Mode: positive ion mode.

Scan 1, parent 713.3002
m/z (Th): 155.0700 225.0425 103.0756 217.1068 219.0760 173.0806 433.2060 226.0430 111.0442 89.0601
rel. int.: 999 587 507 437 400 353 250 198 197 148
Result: Low-mass fragments fit 89.0601 C4H9O2+. It comes off at 4.7 min.

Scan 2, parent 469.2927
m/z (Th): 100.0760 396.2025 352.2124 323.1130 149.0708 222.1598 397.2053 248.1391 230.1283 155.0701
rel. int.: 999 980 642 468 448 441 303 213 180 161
annotation: [C5H10NO+] [C21H26N5O3+ (C4H11N lost)] [C20H26N5O+] - [C8H9N2O+] [C12H20N3O+] - [C13H18N3O2+] - -
Result: C25H37N6O3+; most likely C25H36N6O3 as [M+H]+. No structure assigned. It comes off at 4.6 min.

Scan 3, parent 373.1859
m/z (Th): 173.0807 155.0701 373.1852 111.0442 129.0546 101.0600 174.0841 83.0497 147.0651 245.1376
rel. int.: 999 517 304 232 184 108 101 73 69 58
annotation: [C8H13O4+] - [precursor] [C6H7O2+] [C6H9O3+] [C5H9O2+] - [C5H7O+] [C6H11O4+] [C12H21O5+]
Result: C18H29O8+; most likely C18H28O8 as [M+H]+. No structure assigned. It comes off at 4.7 min.
Possible structures for C18H28O8 [M+H]+ (probability): O=C1CCCCC(=O)OCCOC(=O)CCCCC(=O)OCCCCO1 (in silico), p=0.12; O=C1CCCCC(=O)OCCCCOC(=O)CCC(=O)OCCCCO1 (in silico), p=0.03; something else, p=0.85

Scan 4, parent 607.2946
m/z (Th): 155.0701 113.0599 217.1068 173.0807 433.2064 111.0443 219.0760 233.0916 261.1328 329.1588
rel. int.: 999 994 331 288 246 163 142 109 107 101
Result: No confident match or formula. It comes off at 4.6 min.

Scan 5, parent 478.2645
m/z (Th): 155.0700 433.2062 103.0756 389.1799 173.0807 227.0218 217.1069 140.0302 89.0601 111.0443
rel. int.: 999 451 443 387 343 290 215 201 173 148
annotation: - [C20H33O10+ (C2H7N lost)] [C5H11O2+] [C18H29O9+ (C4H11NO lost)] [C8H13O4+] - [C10H17O5+] - [C4H9O2+] [C6H7O2+]
Result: C22H40NO10+; most likely C22H36O10 as [M+NH4]+. No structure assigned. This scan alone may not settle the call. It comes off at 4.7 min.

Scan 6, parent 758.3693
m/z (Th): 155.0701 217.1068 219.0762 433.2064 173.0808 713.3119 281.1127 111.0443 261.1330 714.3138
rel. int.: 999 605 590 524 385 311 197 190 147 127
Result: Losses from the precursor: C2H7N to 713.3119. It comes off at 4.6 min.

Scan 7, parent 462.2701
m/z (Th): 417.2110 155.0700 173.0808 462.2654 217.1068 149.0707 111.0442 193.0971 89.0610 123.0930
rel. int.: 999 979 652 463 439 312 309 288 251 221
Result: Low-mass fragments fit 123.0930 C7H11N2+, 89.0610 C4H9O2+. Commonly read as 89.0610 (polyethylene glycol unit), though other structures fit. It comes off at 4.6 min.

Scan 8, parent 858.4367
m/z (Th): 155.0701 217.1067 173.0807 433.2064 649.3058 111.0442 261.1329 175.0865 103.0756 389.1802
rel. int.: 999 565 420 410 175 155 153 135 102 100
annotation: - [C10H17O5+] [C8H13O4+] [C20H33O10+] [C30H49O15+] [C6H7O2+] [C12H21O6+] - [C5H11O2+] [C18H29O9+]
Result: Ion formula probably C38H68NO20+. It comes off at 4.7 min.

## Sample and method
Organism or sample type: Homo sapiens
Acquired on: Q Exactive
Preparation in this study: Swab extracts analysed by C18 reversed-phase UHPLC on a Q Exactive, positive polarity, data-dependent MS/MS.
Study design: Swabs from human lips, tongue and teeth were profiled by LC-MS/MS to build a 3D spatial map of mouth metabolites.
Method: C18 RP-UHPLC, Q Exactive, positive mode
Material: mouth swab
Data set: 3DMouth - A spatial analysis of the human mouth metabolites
Keywords: Human, Swab, Mouth, Teeth
MassIVE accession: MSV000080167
